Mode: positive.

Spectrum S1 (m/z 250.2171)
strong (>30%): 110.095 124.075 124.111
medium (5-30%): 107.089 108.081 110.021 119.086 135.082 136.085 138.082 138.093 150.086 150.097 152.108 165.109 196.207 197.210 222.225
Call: Ion formula probably C16H28NO+. Observed at 11.5 min.

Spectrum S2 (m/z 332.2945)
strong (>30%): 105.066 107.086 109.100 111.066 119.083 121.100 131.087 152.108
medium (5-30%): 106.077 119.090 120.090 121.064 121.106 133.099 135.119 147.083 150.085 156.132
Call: Ion formula probably C22H38NO+. This scan alone may not settle the call. Some main peaks are unassigned, so the spectrum may be mixed. Observed at 11.2 min.

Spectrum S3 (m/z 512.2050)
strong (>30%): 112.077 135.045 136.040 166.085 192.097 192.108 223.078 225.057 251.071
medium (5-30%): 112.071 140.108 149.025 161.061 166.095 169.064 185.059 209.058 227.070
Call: No confident formula. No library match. Observed at 11.3 min.

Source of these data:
Sample origin: Piper nigrum
Acquired on: Xevo G2 Q-Tof
Method: positive ion mode, C18, Xevo G2 Q-TOF
Extract: methanol
Material: plant fruit
Data set: LC-MS/MS data from 337 Medicinal Plants listed in Korean Pharmacopeia
Tags: medicinal plants
Accession: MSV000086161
